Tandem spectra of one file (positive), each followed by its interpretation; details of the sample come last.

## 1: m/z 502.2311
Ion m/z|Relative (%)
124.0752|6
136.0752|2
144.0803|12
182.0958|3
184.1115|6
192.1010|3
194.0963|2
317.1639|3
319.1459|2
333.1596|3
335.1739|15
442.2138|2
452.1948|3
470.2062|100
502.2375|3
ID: Mass differences fit CH4O to 470.2062. Small ions: 144.0803 C10H10N+, 124.0752 C7H10NO+. Formula: undetermined. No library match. tR 340 s.

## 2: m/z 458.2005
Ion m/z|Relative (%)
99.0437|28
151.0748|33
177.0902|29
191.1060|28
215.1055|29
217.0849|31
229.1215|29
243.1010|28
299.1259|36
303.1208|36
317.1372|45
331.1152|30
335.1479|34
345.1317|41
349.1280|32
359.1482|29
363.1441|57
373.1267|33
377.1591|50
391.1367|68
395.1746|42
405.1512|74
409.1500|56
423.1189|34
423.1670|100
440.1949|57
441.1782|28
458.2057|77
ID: Small ions: 151.0748 C9H11O2+, 99.0437 C5H7O2+. Formula: undetermined. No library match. tR 341 s.

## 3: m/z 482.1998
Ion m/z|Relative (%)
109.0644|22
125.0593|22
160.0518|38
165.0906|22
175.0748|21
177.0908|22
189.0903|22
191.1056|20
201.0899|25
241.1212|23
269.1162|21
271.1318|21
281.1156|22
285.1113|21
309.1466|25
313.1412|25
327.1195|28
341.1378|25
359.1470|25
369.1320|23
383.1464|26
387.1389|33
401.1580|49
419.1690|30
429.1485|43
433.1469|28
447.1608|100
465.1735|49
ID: Likely formula C23H28O10 ([M+NH4]+, ion C23H32NO10+). This scan alone may not settle the call. tR 333 s.
Annotated peaks: 109.0644 C7H9O+ | 125.0593 C7H9O2+ | 160.0518 C10H8O2+• | 165.0906 C10H13O2+ | 175.0748 C11H11O2+ | 177.0908 C11H13O2+ | 189.0903 C12H13O2+ | 191.1056 C12H15O2+ | 201.0899 C13H13O2+ | 241.1212 C16H17O2+ | 269.1162 C17H17O3+ | 271.1318 C17H19O3+ | 285.1113 C17H17O4+ | 309.1466 C20H21O3+ | 313.1412 C19H21O4+ | 341.1378 C20H21O5+ | 359.1470 C20H23O6+ | 369.1320 C21H21O6+ | 383.1464 C22H23O6+ (CH9NO4 lost) | 401.1580 C22H25O7+ (CH7NO3 lost) | 419.1690 C22H27O8+ (CH5NO2 lost) | 433.1469 C22H25O9+ (CH7NO lost) | 465.1735 C23H29O10+ (NH3 lost)

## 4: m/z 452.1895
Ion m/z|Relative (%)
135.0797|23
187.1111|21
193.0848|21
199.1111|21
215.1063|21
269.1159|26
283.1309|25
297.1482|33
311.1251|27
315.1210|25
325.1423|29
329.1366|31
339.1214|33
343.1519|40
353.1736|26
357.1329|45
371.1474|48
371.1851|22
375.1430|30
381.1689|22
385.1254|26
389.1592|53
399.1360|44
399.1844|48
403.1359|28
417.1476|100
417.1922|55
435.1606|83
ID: Likely formula C22H26O9 ([M+NH4]+, ion C22H30NO9+). tR 340 s.
Annotated peaks: 135.0797 C9H11O+ | 187.1111 C13H15O+ | 193.0848 C11H13O3+ | 199.1111 C14H15O+ | 215.1063 C14H15O2+ | 269.1159 C17H17O3+ | 283.1309 C18H19O3+ | 297.1482 C19H21O3+ | 315.1210 C18H19O5+ | 325.1423 C20H21O4+ | 329.1366 C19H21O5+ | 339.1214 C20H19O5+ | 343.1519 C20H23O5+ | 357.1329 C20H21O6+ (C2H9NO3 lost) | 371.1474 C21H23O6+ (CH7NO3 lost) | 375.1430 C20H23O7+ (C2H7NO2 lost) | 385.1254 C21H21O7+ (CH9NO2 lost) | 403.1359 C21H23O8+ (CH7NO lost)

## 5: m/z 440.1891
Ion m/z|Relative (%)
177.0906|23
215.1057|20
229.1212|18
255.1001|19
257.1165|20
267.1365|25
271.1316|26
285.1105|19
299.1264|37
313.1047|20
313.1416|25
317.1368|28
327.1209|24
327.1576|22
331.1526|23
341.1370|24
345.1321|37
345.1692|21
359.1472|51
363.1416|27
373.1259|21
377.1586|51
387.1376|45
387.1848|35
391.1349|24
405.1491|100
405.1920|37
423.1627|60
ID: Likely formula C21H26O9 ([M+NH4]+, ion C21H30NO9+). tR 337 s.
Annotated peaks: 177.0906 C11H13O2+ | 215.1057 C14H15O2+ | 229.1212 C15H17O2+ | 257.1165 C16H17O3+ | 267.1365 C18H19O2+ | 271.1316 C17H19O3+ | 299.1264 C18H19O4+ | 313.1416 C19H21O4+ | 317.1368 C18H21O5+ | 327.1209 C19H19O5+ | 327.1576 C20H23O4+ | 331.1526 C19H23O5+ | 341.1370 C20H21O5+ (CH9NO4 lost) | 345.1321 C19H21O6+ (C2H9NO3 lost) | 345.1692 C20H25O5+ (CH5NO4 lost) | 359.1472 C20H23O6+ (CH7NO3 lost) | 363.1416 C19H23O7+ (C2H7NO2 lost) | 373.1259 C20H21O7+ (CH9NO2 lost) | 377.1586 C20H25O7+ (CH5NO2 lost) | 423.1627 C21H27O9+ (NH3 lost)

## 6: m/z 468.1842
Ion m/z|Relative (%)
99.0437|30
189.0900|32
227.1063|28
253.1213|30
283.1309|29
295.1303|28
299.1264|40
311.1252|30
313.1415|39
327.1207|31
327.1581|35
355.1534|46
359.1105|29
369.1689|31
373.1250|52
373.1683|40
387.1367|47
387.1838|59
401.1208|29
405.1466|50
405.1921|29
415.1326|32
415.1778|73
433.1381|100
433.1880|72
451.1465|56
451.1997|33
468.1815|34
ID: Ion formula probably C22H30NO10+. tR 338 s.
Annotated peaks: 99.0437 C5H7O2+ | 189.0900 C12H13O2+ | 227.1063 C15H15O2+ | 253.1213 C17H17O2+ | 283.1309 C18H19O3+ | 299.1264 C18H19O4+ | 313.1415 C19H21O4+ | 327.1207 C19H19O5+ | 327.1581 C20H23O4+ | 355.1534 C21H23O5+ | 359.1105 C19H19O7+ | 401.1208 C21H21O8+ (CH9NO2 lost) | 468.1815 C22H30NO10+ precursor

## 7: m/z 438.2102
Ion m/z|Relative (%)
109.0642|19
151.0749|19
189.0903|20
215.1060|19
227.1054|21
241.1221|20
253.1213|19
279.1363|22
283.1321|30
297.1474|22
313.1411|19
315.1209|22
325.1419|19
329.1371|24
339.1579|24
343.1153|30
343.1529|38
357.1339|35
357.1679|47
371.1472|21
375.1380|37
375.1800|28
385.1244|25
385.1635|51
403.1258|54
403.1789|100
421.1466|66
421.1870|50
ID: Likely formula C22H28O8 ([M+NH4]+, ion C22H32NO8+). tR 343 s.
Annotated peaks: 109.0642 C7H9O+ | 151.0749 C9H11O2+ | 189.0903 C12H13O2+ | 215.1060 C14H15O2+ | 227.1054 C15H15O2+ | 241.1221 C16H17O2+ | 279.1363 C19H19O2+ | 297.1474 C19H21O3+ | 325.1419 C20H21O4+ | 329.1371 C19H21O5+ | 339.1579 C21H23O4+ (CH9NO4 lost) | 343.1153 C19H19O6+ (C3H13NO2 lost) | 343.1529 C20H23O5+ (C2H9NO3 lost) | 357.1679 C21H25O5+ (CH7NO3 lost) | 371.1472 C21H23O6+ (CH9NO2 lost) | 385.1635 C22H25O6+ (2 H2O + NH3 lost)

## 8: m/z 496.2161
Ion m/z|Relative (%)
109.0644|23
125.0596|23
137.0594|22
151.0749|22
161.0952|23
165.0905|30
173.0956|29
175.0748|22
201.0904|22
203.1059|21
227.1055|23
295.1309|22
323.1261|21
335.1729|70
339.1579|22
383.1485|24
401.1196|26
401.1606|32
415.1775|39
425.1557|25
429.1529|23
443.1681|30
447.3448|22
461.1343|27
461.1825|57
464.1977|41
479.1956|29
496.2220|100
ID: Small ions: 165.0905 C10H13O2+, 151.0749 C9H11O2+, 137.0594 C8H9O2+, 125.0596 C7H9O2+, 109.0644 C7H9O+. Formula: undetermined. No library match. tR 343 s.

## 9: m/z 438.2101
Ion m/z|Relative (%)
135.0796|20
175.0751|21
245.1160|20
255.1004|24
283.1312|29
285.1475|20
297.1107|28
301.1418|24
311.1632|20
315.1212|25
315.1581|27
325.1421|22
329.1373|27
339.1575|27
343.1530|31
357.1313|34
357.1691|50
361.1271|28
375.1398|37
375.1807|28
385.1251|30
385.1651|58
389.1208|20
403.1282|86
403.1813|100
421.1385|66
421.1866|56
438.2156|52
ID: Small ions: 135.0796 C9H11O+. Formula: undetermined. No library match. tR 334 s.

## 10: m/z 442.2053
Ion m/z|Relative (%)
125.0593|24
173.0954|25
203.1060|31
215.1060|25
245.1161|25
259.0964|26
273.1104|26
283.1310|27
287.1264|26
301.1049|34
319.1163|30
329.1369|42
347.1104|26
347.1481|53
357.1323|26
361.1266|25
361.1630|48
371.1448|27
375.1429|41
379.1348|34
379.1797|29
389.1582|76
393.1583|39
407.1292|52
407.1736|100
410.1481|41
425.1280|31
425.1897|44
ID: Likely formula C21H28O9 ([M+NH4]+, ion C21H32NO9+). This scan alone may not settle the call. tR 336 s.
Annotated peaks: 125.0593 C7H9O2+ | 173.0954 C12H13O+ | 203.1060 C13H15O2+ | 215.1060 C14H15O2+ | 245.1161 C15H17O3+ | 283.1310 C18H19O3+ | 329.1369 C19H21O5+ | 347.1104 C18H19O7+ (C3H13NO2 lost) | 347.1481 C19H23O6+ (C2H9NO3 lost) | 357.1323 C20H21O6+ (CH11NO3 lost) | 361.1266 C19H21O7+ (C2H11NO2 lost) | 361.1630 C20H25O6+ (CH7NO3 lost) | 375.1429 C20H23O7+ (CH9NO2 lost) | 389.1582 C21H25O7+ (2 H2O + NH3 lost)

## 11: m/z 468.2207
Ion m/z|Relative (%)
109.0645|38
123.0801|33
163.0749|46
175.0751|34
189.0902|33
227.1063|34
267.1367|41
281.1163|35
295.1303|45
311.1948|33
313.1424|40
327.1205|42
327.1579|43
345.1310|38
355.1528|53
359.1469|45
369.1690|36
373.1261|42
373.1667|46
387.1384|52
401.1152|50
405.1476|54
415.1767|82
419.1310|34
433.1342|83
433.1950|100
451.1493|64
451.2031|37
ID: Likely formula C23H30O9 ([M+NH4]+, ion C23H34NO9+). tR 342 s.

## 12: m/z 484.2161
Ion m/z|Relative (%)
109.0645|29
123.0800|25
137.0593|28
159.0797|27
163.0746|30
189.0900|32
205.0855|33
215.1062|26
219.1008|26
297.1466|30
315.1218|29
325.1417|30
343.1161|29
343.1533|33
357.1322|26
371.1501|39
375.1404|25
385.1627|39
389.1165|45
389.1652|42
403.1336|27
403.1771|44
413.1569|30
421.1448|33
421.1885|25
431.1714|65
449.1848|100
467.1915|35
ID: Small ions: 137.0593 C8H9O2+, 123.0800 C8H11O+, 109.0645 C7H9O+. Formula: undetermined. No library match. tR 336 s.

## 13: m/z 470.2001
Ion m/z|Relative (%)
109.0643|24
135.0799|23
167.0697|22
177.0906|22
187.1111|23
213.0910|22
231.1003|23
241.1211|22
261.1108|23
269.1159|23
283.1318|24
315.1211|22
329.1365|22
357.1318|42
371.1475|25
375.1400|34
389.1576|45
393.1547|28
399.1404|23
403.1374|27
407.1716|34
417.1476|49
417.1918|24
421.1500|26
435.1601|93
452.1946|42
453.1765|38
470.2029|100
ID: Small ions: 167.0697 C9H11O3+, 135.0799 C9H11O+, 109.0643 C7H9O+. Formula: undetermined. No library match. tR 336 s.

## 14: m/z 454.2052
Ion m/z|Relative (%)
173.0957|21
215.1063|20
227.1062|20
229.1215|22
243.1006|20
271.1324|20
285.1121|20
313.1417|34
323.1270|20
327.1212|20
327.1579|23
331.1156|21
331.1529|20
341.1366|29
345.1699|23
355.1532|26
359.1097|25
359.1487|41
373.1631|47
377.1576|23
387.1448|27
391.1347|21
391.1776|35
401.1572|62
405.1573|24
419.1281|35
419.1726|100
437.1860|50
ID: Likely formula C22H28O9 ([M+NH4]+, ion C22H32NO9+). tR 345 s.

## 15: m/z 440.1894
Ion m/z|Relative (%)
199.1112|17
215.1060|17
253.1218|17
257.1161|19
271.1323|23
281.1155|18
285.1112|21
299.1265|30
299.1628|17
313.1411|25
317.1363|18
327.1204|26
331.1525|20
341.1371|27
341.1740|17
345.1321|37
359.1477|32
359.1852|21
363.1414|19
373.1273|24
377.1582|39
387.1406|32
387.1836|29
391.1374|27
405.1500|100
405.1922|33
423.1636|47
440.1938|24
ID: Likely formula C21H26O9 ([M+NH4]+, ion C21H30NO9+). tR 342 s.
Annotated peaks: 199.1112 C14H15O+ | 215.1060 C14H15O2+ | 257.1161 C16H17O3+ | 271.1323 C17H19O3+ | 281.1155 C18H17O3+ | 299.1265 C18H19O4+ | 299.1628 C19H23O3+ | 317.1363 C18H21O5+ | 327.1204 C19H19O5+ | 331.1525 C19H23O5+ | 341.1371 C20H21O5+ (CH9NO4 lost) | 345.1321 C19H21O6+ (C2H9NO3 lost) | 359.1477 C20H23O6+ (CH7NO3 lost) | 363.1414 C19H23O7+ (C2H7NO2 lost) | 373.1273 C20H21O7+ (CH9NO2 lost) | 377.1582 C20H25O7+ (CH5NO2 lost) | 391.1374 C20H23O8+ (CH7NO lost) | 423.1636 C21H27O9+ (NH3 lost) | 440.1938 C21H30NO9+ precursor

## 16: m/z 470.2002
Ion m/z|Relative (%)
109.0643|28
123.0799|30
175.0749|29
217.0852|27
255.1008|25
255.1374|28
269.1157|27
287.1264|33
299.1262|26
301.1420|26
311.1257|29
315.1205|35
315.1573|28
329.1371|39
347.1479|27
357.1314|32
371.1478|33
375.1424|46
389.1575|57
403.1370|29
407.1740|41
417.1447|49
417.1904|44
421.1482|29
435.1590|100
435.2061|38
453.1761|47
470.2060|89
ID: Small ions: 123.0799 C8H11O+, 109.0643 C7H9O+. Formula: undetermined. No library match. tR 341 s.

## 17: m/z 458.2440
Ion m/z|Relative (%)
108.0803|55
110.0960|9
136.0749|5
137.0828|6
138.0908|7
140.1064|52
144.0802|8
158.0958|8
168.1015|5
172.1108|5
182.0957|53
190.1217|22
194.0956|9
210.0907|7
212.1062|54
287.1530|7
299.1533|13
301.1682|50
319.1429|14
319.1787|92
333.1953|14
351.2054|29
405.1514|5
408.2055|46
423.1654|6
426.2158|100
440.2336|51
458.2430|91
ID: Mass differences fit H2O to 440.2336. Small ions: 168.1015 C9H14NO2+, 158.0958 C11H12N+, 144.0802 C10H10N+, 140.1064 C8H14NO+, 138.0908 C8H12NO+, 136.0749 C8H10NO+, 110.0960 C7H12N+, 108.0803 C7H10N+. Formula: undetermined. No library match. tR 344 s.

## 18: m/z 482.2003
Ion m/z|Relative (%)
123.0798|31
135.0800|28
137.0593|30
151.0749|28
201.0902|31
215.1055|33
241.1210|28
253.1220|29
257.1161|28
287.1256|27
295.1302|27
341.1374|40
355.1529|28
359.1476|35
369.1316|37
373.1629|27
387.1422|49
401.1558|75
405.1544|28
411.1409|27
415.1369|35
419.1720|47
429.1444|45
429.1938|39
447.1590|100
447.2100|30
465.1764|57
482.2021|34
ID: Likely formula C23H28O10 ([M+NH4]+, ion C23H32NO10+). This scan alone may not settle the call. tR 339 s.
Annotated peaks: 123.0798 C8H11O+ | 135.0800 C9H11O+ | 137.0593 C8H9O2+ | 151.0749 C9H11O2+ | 201.0902 C13H13O2+ | 215.1055 C14H15O2+ | 241.1210 C16H17O2+ | 253.1220 C17H17O2+ | 257.1161 C16H17O3+ | 287.1256 C17H19O4+ | 341.1374 C20H21O5+ | 355.1529 C21H23O5+ | 359.1476 C20H23O6+ | 369.1316 C21H21O6+ | 373.1629 C21H25O6+ | 387.1422 C21H23O7+ (C2H9NO3 lost) | 411.1409 C23H23O7+ (H9NO3 lost) | 415.1369 C22H23O8+ (CH9NO2 lost) | 482.2021 C23H32NO10+ precursor

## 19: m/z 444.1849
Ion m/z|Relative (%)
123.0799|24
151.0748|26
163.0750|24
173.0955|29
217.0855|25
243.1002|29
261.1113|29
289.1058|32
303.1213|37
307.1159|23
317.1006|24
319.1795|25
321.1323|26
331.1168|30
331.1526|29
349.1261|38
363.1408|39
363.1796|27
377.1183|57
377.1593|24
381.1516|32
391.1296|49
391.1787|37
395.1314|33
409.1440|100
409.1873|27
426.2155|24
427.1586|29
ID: Likely formula C20H26O10 ([M+NH4]+, ion C20H30NO10+). tR 342 s.
Annotated peaks: 123.0799 C8H11O+ | 151.0748 C9H11O2+ | 163.0750 C10H11O2+ | 173.0955 C12H13O+ | 217.0855 C13H13O3+ | 243.1002 C15H15O3+ | 261.1113 C15H17O4+ | 303.1213 C17H19O5+ | 307.1159 C16H19O6+ | 317.1006 C17H17O6+ | 321.1323 C17H21O6+ | 331.1168 C18H19O6+ | 331.1526 C19H23O5+ | 349.1261 C18H21O7+ (C2H9NO3 lost) | 395.1314 C19H23O9+ (CH7NO lost) | 427.1586 C20H27O10+ (NH3 lost)

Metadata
Source given for the study: environmental samples
Mass spectrometer: Q Exactive
Method: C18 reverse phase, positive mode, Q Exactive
Material: soil dissolved organic matter
Setting: Amazon rain-forest soil
Extract: solid phase extraction (PPL), methanol
Data set: Soil DOM
